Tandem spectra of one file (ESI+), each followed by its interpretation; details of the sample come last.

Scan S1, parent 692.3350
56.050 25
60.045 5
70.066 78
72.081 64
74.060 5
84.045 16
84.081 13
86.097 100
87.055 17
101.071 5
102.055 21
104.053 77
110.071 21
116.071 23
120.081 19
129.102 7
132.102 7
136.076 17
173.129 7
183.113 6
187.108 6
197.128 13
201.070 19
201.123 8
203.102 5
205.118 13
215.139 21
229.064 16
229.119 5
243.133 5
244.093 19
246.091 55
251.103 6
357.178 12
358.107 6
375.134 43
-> Small ions: 132.102 C6H14NO2+, 116.071 C5H10NO2+, 102.055 C4H8NO2+, 101.071 C4H9N2O+, 87.055 C3H7N2O+, 86.097 C5H12N+, 84.081 C5H10N+, 84.045 C4H6NO+, 72.081 C4H10N+, 70.066 C4H8N+, 60.045 C2H6NO+, 56.050 C3H6N+. Formula: undetermined. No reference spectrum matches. Retention time: 140 s.

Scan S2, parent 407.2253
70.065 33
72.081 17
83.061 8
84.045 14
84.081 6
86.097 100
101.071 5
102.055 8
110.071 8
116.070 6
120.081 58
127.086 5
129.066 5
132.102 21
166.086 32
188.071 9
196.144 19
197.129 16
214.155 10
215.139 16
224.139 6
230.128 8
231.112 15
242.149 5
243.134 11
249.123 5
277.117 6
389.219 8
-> Tentatively Gln-Ile-Phe, CCC(C)C(NC(=O)C(N)CCC(N)=O)C(=O)NC(Cc1ccccc1)C(=O)O or a related isomer (C20H30N4O5, [M+H]+). Likely class: Polypeptides. Retention time: 145 s.
Structure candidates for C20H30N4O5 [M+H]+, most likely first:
Gln-Ile-Phe, CCC(C)C(NC(=O)C(N)CCC(N)=O)C(=O)NC(Cc1ccccc1)C(=O)O: 0.26
Gln-Leu-Phe, CC(C)CC(NC(=O)C(N)CCC(N)=O)C(=O)NC(Cc1ccccc1)C(=O)O: 0.08
other: 0.66
Peak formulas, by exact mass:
70.065 C4H8N+
72.081 C4H10N+
83.061 C4H7N2+
84.045 C4H6NO+
84.081 C5H10N+
86.097 C5H12N+
101.071 C4H9N2O+
102.055 C4H8NO2+
110.071 C5H8N3+
116.070 C5H10NO2+
127.086 C6H11N2O+
129.066 C5H9N2O2+
132.102 C6H14NO2+
166.086 C9H12NO2+
188.071 C11H10NO2+
196.144 C10H18N3O+
197.129 C10H17N2O2+
214.155 C10H20N3O2+ (C10H11NO3 lost)
215.139 C10H19N2O3+ (C10H12N2O2 lost)
224.139 C11H18N3O2+ (C9H13NO3 lost)
230.128 C13H16N3O+ (C7H15NO4 lost)
231.112 C13H15N2O2+ (C7H16N2O3 lost)
242.149 C11H20N3O3+ (C9H11NO2 lost)
243.134 C11H19N2O4+ (C9H12N2O lost)
249.123 C13H17N2O3+ (C7H14N2O2 lost)
277.117 C14H17N2O4+ (C6H14N2O lost)
389.219 C20H29N4O4+ (H2O lost)

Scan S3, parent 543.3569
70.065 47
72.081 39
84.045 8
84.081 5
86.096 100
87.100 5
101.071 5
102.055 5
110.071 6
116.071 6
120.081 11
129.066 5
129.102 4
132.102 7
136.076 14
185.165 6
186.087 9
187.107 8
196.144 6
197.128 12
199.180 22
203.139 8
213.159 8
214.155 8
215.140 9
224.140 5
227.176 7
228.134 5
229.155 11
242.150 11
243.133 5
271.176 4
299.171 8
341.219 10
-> Small ions: 116.071 C5H10NO2+, 101.071 C4H9N2O+, 86.096 C5H12N+, 84.045 C4H6NO+, 72.081 C4H10N+, 70.065 C4H8N+. Formula: undetermined. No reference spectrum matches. Retention time: 146 s.

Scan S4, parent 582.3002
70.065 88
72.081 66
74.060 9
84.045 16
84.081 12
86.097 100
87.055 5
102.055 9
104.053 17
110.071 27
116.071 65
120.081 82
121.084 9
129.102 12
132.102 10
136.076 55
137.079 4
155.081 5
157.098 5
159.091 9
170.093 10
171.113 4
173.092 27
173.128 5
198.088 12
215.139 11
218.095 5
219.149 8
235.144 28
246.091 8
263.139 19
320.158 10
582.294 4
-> Small ions: 159.091 C10H11N2+, 116.071 C5H10NO2+, 102.055 C4H8NO2+, 86.097 C5H12N+, 84.081 C5H10N+, 84.045 C4H6NO+, 74.060 C3H8NO+, 72.081 C4H10N+, 70.065 C4H8N+. Formula: undetermined. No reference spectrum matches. Retention time: 155 s.

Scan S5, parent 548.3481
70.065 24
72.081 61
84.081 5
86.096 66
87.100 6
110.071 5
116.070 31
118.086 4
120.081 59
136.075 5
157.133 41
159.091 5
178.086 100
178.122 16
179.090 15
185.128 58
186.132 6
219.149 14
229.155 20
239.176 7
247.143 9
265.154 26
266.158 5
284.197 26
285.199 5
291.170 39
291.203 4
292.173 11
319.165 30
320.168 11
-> Small ions: 116.070 C5H10NO2+, 86.096 C5H12N+, 72.081 C4H10N+, 70.065 C4H8N+. Candidate ion formulas, none certain: C33H46N3O4+ (94% of fragment height). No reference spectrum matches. Retention time: 180 s.

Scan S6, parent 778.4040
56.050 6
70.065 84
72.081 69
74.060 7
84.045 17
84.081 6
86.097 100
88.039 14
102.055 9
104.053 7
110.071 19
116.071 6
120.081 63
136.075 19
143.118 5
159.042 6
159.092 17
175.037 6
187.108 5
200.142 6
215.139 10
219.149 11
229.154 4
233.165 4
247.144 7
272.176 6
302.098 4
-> Small ions: 159.092 C10H11N2+, 116.071 C5H10NO2+, 102.055 C4H8NO2+, 88.039 C3H6NO2+, 86.097 C5H12N+, 84.081 C5H10N+, 84.045 C4H6NO+, 74.060 C3H8NO+, 72.081 C4H10N+, 70.065 C4H8N+, 56.050 C3H6N+. Formula: undetermined. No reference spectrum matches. Retention time: 181 s.

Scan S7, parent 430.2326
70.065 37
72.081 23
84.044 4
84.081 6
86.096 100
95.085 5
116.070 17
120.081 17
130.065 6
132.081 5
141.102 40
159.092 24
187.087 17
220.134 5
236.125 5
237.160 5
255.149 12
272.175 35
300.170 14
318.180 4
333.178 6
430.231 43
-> Small ions: 132.081 C9H10N+, 130.065 C9H8N+, 116.070 C5H10NO2+, 95.085 C7H11+, 86.096 C5H12N+, 84.081 C5H10N+, 72.081 C4H10N+, 70.065 C4H8N+. Candidate ion formulas, none certain: C23H32N3O5+ (97% of fragment height). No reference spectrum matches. Retention time: 181 s.

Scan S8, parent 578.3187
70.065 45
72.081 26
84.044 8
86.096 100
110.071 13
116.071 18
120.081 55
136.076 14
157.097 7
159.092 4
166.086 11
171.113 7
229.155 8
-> Ion formula C28H44N5O8+; adduct and structure open. Likely class: Polypeptides. This scan alone may not settle the call. Retention time: 182 s.
Peak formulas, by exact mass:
70.065 C4H8N+
72.081 C4H10N+
84.044 C4H6NO+
86.096 C5H12N+
110.071 C5H8N3+
116.071 C5H10NO2+
136.076 C8H10NO+
157.097 C7H13N2O2+
159.092 C10H11N2+
166.086 C9H12NO2+
171.113 C8H15N2O2+
229.155 C11H21N2O3+

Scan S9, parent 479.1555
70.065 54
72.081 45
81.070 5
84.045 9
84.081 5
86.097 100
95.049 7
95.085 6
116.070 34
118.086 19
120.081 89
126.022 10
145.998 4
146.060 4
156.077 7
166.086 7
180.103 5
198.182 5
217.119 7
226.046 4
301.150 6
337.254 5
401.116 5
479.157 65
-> Small ions: 118.086 C5H12NO2+, 116.070 C5H10NO2+, 95.085 C7H11+, 86.097 C5H12N+, 84.081 C5H10N+, 84.045 C4H6NO+, 81.070 C6H9+, 72.081 C4H10N+, 70.065 C4H8N+. Formula: undetermined. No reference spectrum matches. Retention time: 192 s.

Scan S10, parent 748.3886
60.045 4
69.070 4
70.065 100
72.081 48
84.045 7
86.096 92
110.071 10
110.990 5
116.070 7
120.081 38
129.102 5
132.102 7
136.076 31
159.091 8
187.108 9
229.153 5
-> Small ions: 159.091 C10H11N2+, 116.070 C5H10NO2+, 86.096 C5H12N+, 84.045 C4H6NO+, 72.081 C4H10N+, 70.065 C4H8N+. Formula: undetermined. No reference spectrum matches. Retention time: 198 s.

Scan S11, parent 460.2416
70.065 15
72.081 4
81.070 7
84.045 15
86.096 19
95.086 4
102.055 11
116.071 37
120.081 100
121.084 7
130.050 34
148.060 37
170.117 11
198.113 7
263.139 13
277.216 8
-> Tentative composition C19H34N5O8+. This spectrum alone may not be enough to confirm it. Retention time: 204 s.
Peak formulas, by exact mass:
70.065 C4H8N+
72.081 C4H10N+
81.070 C6H9+
84.045 C4H6NO+
86.096 C5H12N+
95.086 C7H11+
102.055 C4H8NO2+
116.071 C5H10NO2+
130.050 C5H8NO3+
148.060 C5H10NO4+
170.117 C9H16NO2+
198.113 C10H16NO3+
263.139 C14H19N2O3+ (C5H15N3O5 lost)

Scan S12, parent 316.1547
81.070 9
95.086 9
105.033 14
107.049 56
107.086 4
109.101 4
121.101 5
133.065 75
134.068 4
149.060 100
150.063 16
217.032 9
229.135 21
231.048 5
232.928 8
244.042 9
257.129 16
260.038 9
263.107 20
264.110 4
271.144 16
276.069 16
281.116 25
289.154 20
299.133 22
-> Tentatively Enterolactone, O=C1OCC(Cc2cccc(O)c2)C1Cc1cccc(O)c1 (C18H18O4, [M+NH4]+). Retention time: 220 s.
Structure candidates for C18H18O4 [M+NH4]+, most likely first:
Enterolactone, O=C1OCC(Cc2cccc(O)c2)C1Cc1cccc(O)c1: 0.56
3,4-bis[(4-hydroxyphenyl)methyl]oxolan-2-one, O=C1OCC(Cc2ccc(O)cc2)C1Cc1ccc(O)cc1: 0.06
other: 0.38
Peak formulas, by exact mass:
81.070 C6H9+
95.086 C7H11+
105.033 C7H5O+
107.049 C7H7O+
107.086 C8H11+
109.101 C8H13+
121.101 C9H13+ (C9H9NO4 lost)
133.065 C9H9O+ (C9H13NO3 lost)
149.060 C9H9O2+ (C9H13NO2 lost)
263.107 C18H15O2+ (2 H2O + NH3 lost)
281.116 C18H17O3+ (H2O + NH3 lost)

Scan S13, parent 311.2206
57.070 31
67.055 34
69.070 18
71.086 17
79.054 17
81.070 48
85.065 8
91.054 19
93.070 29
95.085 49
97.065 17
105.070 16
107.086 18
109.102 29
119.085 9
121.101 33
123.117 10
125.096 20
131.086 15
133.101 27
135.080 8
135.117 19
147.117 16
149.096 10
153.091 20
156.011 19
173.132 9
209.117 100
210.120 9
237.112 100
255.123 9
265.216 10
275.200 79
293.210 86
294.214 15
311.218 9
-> Ion formula C18H31O4+; adduct and structure open. Retention time: 270 s.
Peak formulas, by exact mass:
57.070 C4H9+
67.055 C5H7+
69.070 C5H9+
71.086 C5H11+
79.054 C6H7+
81.070 C6H9+
85.065 C5H9O+
91.054 C7H7+
93.070 C7H9+
95.085 C7H11+
97.065 C6H9O+
105.070 C8H9+
107.086 C8H11+
109.102 C8H13+
119.085 C9H11+ (C9H20O4 lost)
121.101 C9H13+ (C9H18O4 lost)
123.117 C9H15+ (C9H16O4 lost)
125.096 C8H13O+ (C10H18O3 lost)
131.086 C10H11+ (C8H20O4 lost)
133.101 C10H13+ (C8H18O4 lost)
135.080 C9H11O+ (C9H20O3 lost)
135.117 C10H15+ (C8H16O4 lost)
147.117 C11H15+ (C7H16O4 lost)
149.096 C10H13O+ (C8H18O3 lost)
153.091 C9H13O2+ (C9H18O2 lost)
209.117 C12H17O3+ (C6H14O lost)
265.216 C17H29O2+ (CH2O2 lost)
275.200 C18H27O2+ (2 H2O lost)
293.210 C18H29O3+ (H2O lost)
311.218 C18H31O4+ (precursor)

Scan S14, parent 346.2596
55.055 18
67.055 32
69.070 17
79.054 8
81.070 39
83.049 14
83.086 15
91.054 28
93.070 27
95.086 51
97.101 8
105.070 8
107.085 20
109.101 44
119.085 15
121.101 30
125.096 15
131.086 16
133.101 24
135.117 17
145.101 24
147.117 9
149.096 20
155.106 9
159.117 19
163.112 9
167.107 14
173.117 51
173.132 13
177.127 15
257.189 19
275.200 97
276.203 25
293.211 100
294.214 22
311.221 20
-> A weak lead: FA 18:2;O3, C18H32O5, [M+NH4]+. Retention time: 271 s.
Peak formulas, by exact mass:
55.055 C4H7+
67.055 C5H7+
69.070 C5H9+
79.054 C6H7+
81.070 C6H9+
83.049 C5H7O+
83.086 C6H11+
91.054 C7H7+
93.070 C7H9+
95.086 C7H11+
97.101 C7H13+
105.070 C8H9+
107.085 C8H11+
109.101 C8H13+
119.085 C9H11+
121.101 C9H13+
125.096 C8H13O+
131.086 C10H11+
133.101 C10H13+
135.117 C10H15+
145.101 C11H13+
147.117 C11H15+ (C7H21NO5 lost)
149.096 C10H13O+ (C8H23NO4 lost)
155.106 C9H15O2+ (C9H21NO3 lost)
159.117 C12H15+ (C6H21NO5 lost)
163.112 C11H15O+ (C7H21NO4 lost)
167.107 C10H15O2+ (C8H21NO3 lost)
173.117 C9H17O3+ (C9H19NO2 lost)
173.132 C13H17+ (C5H19NO5 lost)
177.127 C12H17O+ (C6H19NO4 lost)
257.189 C18H25O+ (H11NO4 lost)
275.200 C18H27O2+ (H9NO3 lost)
293.211 C18H29O3+ (2 H2O + NH3 lost)
311.221 C18H31O4+ (H2O + NH3 lost)

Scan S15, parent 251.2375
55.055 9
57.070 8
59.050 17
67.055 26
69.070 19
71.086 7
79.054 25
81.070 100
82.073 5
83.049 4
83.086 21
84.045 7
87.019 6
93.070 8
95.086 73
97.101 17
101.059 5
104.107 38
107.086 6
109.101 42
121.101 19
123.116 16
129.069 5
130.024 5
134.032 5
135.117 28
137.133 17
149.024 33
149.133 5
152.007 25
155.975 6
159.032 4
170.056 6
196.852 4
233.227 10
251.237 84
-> A weak lead: FOH 17:3, C17H30O, [M+H]+. Retention time: 305 s.
Peak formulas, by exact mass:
55.055 C4H7+ (C13H24O lost)
57.070 C4H9+ (C13H22O lost)
59.050 C3H7O+ (C14H24 lost)
67.055 C5H7+ (C12H24O lost)
69.070 C5H9+ (C12H22O lost)
71.086 C5H11+ (C12H20O lost)
79.054 C6H7+ (C11H24O lost)
81.070 C6H9+ (C11H22O lost)
83.049 C5H7O+ (C12H24 lost)
83.086 C6H11+ (C11H20O lost)
93.070 C7H9+ (C10H22O lost)
95.086 C7H11+ (C10H20O lost)
97.101 C7H13+ (C10H18O lost)
107.086 C8H11+ (C9H20O lost)
109.101 C8H13+ (C9H18O lost)
121.101 C9H13+ (C8H18O lost)
123.116 C9H15+ (C8H16O lost)
135.117 C10H15+ (C7H16O lost)
137.133 C10H17+ (C7H14O lost)
149.133 C11H17+ (C6H14O lost)
233.227 C17H29+ (H2O lost)
251.237 C17H31O+ (precursor)

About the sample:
Source: Mus musculus
Mass spectrometer: Q Exactive
Study design: Male C57BL/6N mice were exposed to five days of sleep disruption followed by recovery sleep, and fecal metabolomes were compared with control mice at baseline and at days 2 and 4 of recovery. The study asks whether sleep disruption changes the fecal metabolome and microbiome.
This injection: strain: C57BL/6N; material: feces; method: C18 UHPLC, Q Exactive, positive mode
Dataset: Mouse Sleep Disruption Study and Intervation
